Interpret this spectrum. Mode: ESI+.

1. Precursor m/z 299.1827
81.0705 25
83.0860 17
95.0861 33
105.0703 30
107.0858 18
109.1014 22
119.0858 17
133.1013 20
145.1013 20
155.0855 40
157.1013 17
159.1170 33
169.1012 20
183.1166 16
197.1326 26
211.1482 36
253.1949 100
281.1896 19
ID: Formula candidates: C20H27S+ 0.85. If C20H27S+: fragments: 253.1949 C19H25+, 211.1482 C16H19+, 159.1170 C12H15+, 155.0855 C12H11+, 105.0703 C8H9+, 95.0861 C7H11+. Retention 11.6 min.

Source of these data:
The study covers: Fungi, Bacteria, Eukaryota
Preparation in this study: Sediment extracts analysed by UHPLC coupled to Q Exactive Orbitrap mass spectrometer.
Sample: material: ocean sediment; method: UHPLC Q Exactive Orbitrap
Title: Ocean Sediments
